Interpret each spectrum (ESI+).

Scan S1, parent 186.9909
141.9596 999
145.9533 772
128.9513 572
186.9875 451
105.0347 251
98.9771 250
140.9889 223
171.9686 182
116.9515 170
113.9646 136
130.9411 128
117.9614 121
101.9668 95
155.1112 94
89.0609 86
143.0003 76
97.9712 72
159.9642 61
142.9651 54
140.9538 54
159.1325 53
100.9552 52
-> Likely inorganic or metal-containing ion. (p = 0.80). Elutes at 18.4 min.

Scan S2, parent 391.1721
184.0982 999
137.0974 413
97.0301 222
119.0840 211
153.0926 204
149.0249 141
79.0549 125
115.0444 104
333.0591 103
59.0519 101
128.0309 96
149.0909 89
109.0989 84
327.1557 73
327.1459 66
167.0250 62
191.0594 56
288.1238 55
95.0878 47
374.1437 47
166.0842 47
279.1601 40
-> Small ions: 153.0926 C9H13O2+, 137.0974 C9H13O+, 79.0549 C6H7+. No formula scored well. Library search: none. Elutes at 18.4 min.

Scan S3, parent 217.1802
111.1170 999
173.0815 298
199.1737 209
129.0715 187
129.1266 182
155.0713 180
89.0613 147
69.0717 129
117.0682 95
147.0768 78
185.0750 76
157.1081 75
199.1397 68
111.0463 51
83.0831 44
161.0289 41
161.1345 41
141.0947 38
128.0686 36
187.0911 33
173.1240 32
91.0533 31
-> Ion formula probably C12H25O3+. Another ion of the same compound would help confirm this. Elutes at 18.2 min.

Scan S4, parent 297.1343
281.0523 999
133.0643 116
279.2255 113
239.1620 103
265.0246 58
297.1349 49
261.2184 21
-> Likely siloxane background ion. (p = 0.95). Elutes at 18.6 min.

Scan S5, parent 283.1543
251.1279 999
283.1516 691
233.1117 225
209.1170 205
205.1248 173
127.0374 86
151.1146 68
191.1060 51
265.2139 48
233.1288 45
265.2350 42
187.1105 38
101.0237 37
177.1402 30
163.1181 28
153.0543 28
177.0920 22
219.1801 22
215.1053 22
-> Precursor loses CH4O to 251.1279. Candidate ion formulas, none certain: C15H23O5+ (score 0.40, explains 41%). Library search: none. Elutes at 18.4 min.

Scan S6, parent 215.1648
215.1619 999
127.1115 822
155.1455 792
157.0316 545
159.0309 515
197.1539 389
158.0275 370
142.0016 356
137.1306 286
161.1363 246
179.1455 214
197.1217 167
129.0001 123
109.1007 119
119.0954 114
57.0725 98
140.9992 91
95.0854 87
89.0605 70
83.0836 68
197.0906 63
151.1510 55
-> Precursor loses H2O to 197.1539, 2 H2O to 179.1455. Small ions: 95.0854 C7H11+, 89.0605 C4H9O2+. No formula scored well. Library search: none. Elutes at 18.2 min.

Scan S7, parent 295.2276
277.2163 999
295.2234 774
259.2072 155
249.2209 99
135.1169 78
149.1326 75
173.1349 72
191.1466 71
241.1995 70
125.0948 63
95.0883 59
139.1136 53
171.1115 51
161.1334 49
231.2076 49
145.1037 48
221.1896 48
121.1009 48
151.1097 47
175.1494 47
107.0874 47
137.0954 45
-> Precursor loses 2 H2O to 259.2072. Candidate ion formulas, none certain: C18H31O3+ (score 0.95, explains 54%). The first would be C18H30O3 as [M+H]+. Under C18H31O3+: assigned ions: 277.2163 C18H29O2+, 259.2072 C18H27O+, 249.2209 C17H29O+, 221.1896 C15H25O+, 175.1494 C13H19+, 161.1334 C12H17+, 149.1326 C11H17+, 137.0954 C9H13O+, 135.1169 C10H15+, 121.1009 C9H13+. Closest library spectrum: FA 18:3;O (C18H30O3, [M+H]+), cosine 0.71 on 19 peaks; too weak to name it. Elutes at 18.4 min.

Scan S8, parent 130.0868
89.0605 999 C4H9O2+ loss of C2H3N
61.0309 346
130.0858 26 precursor
-> Ion formula probably C6H12NO2+. (p = 0.83). Elutes at 18.4 min.

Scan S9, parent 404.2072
105.0698 999 C8H9+
121.0625 678
387.1772 669
267.1285 410 C17H17NO2+•
129.0546 273 C6H9O3+
147.0642 230
111.0417 94
147.0778 68
79.0576 30
-> Ion formula C22H30NO6+; adduct and structure open. This scan alone may not settle the call. (p = 0.96). Elutes at 18.7 min.

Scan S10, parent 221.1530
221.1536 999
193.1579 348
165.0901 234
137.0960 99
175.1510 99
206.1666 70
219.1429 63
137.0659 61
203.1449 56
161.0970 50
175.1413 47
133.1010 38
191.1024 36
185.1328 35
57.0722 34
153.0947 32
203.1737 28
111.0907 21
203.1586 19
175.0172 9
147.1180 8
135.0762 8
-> Ion formula C14H21O2+; adduct and structure open. This scan alone may not settle the call. Elutes at 18.2 min.

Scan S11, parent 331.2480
295.2292 999 C18H31O3+ loss of 2 H2O
277.2226 383
185.1171 149 C10H17O3+
183.1351 144
113.0576 113
313.2389 113 C18H33O4+ loss of H2O
165.1355 109
157.1254 80
211.1282 77
277.2001 59 C14H29O5+ loss of C4H6
211.1610 51
121.0988 47
241.1936 44
231.2068 43
95.0855 41 C7H11+
167.1042 41
167.1140 41
113.0960 38
175.1487 37
163.1034 36
71.0902 36
278.2180 35
-> Ion C18H35O5+, likely [M+H]+ of C18H34O5; structure open. This scan alone may not settle the call. (p = 0.77). Elutes at 18.3 min.

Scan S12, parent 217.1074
217.1048 999
111.1167 713 C8H15+
173.0826 381 C8H13O4+ loss of C2H4O
129.1287 336 C8H17O+ loss of C2O4
199.1660 241
69.0719 224
129.0701 209
155.0697 201
147.0813 170
199.0971 129 C10H15O4+ loss of H2O
89.0616 93
111.0438 85 C6H7O2+
157.1007 73
184.8667 58
187.0852 56
85.1043 54
71.0872 53
143.0813 45
158.9809 37
158.0085 35
141.0898 34
213.1075 27
-> Ion formula probably C10H17O5+. The call may need more than this one scan. (p = 0.78). Elutes at 18.2 min.
Ranked candidates: Lactone G (AA-DEG), O=C1CCCCC(=O)OCCOCCO1 as [M+H]+ (0.23); bis(2-hydroxyethyl) hexanedioate, O=C(CCCCC(=O)OCCO)OCCO as [M+H-H2O]+ (0.07); 6-[2-(2-hydroxyethoxy)ethoxy]-6-oxohexanoic acid, O=C(O)CCCCC(=O)OCCOCCO as [M+H-H2O]+ (0.03); not listed (0.67)

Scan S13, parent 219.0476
219.0488 999 precursor
141.0016 168 C6H5O2S+ from *S(=O)(=O)c1ccccc1
217.1411 132
77.0398 29 C6H5+ phenyl
203.1422 26
173.0145 10
201.1674 10
201.1125 9
135.0566 9
203.1553 7
175.1525 6
175.0759 6
-> [M+H]+ of C12H10O2S, probably Diphenylsulfone, O=S(=O)(c1ccccc1)c1ccccc1. (p = 0.89). Elutes at 18.2 min.
Ranked candidates for C12H10O2S [M+H]+: Diphenylsulfone, O=S(=O)(c1ccccc1)c1ccccc1 (0.89); 3,3-diphenyldioxathiirane, c1ccc(S2(c3ccccc3)OO2)cc1 (0.03); not listed (0.08)

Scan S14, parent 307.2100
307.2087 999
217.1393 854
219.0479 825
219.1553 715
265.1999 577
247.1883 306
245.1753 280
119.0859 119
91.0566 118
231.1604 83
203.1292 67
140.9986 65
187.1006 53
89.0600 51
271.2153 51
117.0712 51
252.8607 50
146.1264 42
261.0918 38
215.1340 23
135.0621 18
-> Precursor loses C2H2O to 265.1999, C2H4O2 to 247.1883. Small ions: 119.0859 C9H11+, 117.0712 C9H9+, 89.0600 C4H9O2+. No formula scored well. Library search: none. Elutes at 18.3 min.

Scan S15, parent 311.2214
275.2029 999 C18H27O2+ loss of 2 H2O
293.2109 445 C18H29O3+ loss of H2O
293.2290 136
219.1739 112 C15H23O+ loss of C3H8O3
293.1823 91
219.1893 90
247.2107 77
191.1467 68
221.0841 68
135.1197 66
197.1360 64
147.0503 60
293.0909 59
223.1268 57
223.1732 57
209.1506 55
257.1901 55 C18H25O+ loss of 3 H2O
201.1667 54
159.1146 53
229.1649 46
275.1728 44
133.1035 44
-> Ion C18H31O4+, likely [M+H]+ of C18H30O4; structure open. (p = 0.85). Elutes at 18.4 min.

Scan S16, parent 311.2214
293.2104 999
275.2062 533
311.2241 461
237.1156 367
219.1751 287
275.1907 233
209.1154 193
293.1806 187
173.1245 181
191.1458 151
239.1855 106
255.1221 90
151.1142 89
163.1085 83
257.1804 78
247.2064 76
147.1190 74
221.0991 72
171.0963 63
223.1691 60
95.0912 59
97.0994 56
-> Ion C18H31O4+, likely [M+H]+ of C18H30O4; structure open. Elutes at 18.6 min.

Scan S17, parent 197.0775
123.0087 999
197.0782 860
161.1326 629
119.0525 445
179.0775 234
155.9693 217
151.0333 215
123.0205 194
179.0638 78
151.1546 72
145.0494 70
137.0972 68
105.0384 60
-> No formula scored well. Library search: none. Elutes at 18.3 min.

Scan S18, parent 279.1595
149.0247 999 C8H5O3+
205.0877 102 C12H13O3+ loss of C4H10O
221.1561 55 C14H21O2+ loss of C2H2O2
261.2354 45
219.0506 37
139.1108 24
201.0439 23
261.1433 21
-> [M+H]+ of C16H22O4; a weak lead is Dibutyl phthalate, CCCCOC(=O)c1ccccc1C(=O)OCCCC or something close to it. Likely class: Benzene and substituted derivatives. (p = 0.63). Elutes at 18.2 min.
Ranked candidates for C16H22O4 [M+H]+: Dibutyl phthalate, CCCCOC(=O)c1ccccc1C(=O)OCCCC (0.43); Butyl isobutyl phthalate, CCCCOC(=O)c1ccccc1C(=O)OCC(C)C (0.14); Octyl hydrogen phthalate, CCCCCCCCOC(=O)c1ccccc1C(=O)O (0.04); not listed (0.39)

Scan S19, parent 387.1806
105.0702 999 C8H9+
277.1988 135
121.0637 122
267.1279 76
369.2462 45
369.2733 45
351.2525 44
79.0539 31
103.0532 24
-> Ion C22H27O6+, likely [M+H]+ of C22H26O6; structure open. This scan alone may not settle the call. (p = 0.70). Elutes at 18.5 min.
Ranked candidates for C22H26O6 [M+H]+: Cc1ccc(C2OC3COC(c4ccc(C)cc4)OC3C(C(O)CO)O2)cc1 (0.24); Cc1cccc(C2OC3COC(c4cccc(C)c4)OC3C(C(O)CO)O2)c1 (0.04); Cc1ccc(C2OC3COC(c4ccccc4C)OC3C(C(O)CO)O2)cc1 (0.03); Cc1ccccc1C1OC2COC(c3ccccc3C)OC2C(C(O)CO)O1 (0.03); not listed (0.66)

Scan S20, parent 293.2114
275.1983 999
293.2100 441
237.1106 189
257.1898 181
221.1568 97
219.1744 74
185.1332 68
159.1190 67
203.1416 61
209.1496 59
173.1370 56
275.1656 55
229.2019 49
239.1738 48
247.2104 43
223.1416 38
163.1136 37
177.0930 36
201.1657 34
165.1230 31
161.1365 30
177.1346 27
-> Ion C18H29O3+, likely [M+H]+ of C18H28O3; structure open. Elutes at 18.4 min.

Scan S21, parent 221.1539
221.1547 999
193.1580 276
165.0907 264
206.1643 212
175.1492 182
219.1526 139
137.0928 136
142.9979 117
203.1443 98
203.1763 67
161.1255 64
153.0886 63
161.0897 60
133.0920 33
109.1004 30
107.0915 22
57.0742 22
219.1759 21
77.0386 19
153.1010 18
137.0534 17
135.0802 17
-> Ion formula C14H21O2+; adduct and structure open. This scan alone may not settle the call. Elutes at 18.2 min.

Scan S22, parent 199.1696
199.1709 999 precursor
111.1182 922 C8H15+ loss of C4H8O2
69.0732 321
171.0798 215
71.0520 82
111.0362 79
129.0286 68
181.1640 60
157.0637 56
151.0331 55
143.0124 54
55.0587 44
83.0884 41
157.9759 28
-> Ion C12H23O2+, likely [M+H]+ of C12H22O2; structure open. This scan alone may not settle the call. (p = 0.72). Elutes at 18.2 min.
Ranked candidates: 1-Octen-3-yl butyrate, C=CC(CCCCC)OC(=O)CCC as [M+H]+ (0.11); CC(C)C(=O)OCC(C)(C)C(O)C(C)C as [M+H-H2O]+ (0.03); not listed (0.86)

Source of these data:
MS platform: TripleTOF 5600
Preparation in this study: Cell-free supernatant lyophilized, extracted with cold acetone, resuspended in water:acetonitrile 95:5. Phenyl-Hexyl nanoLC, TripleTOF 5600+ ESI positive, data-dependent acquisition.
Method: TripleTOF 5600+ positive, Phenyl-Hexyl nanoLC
Run type: medium control
Material: culture medium
Treatment: 5.13 M NaCl
Study: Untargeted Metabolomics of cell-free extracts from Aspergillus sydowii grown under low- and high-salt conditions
Tags: untargeted metabolomics, exometabolome, aspergillus
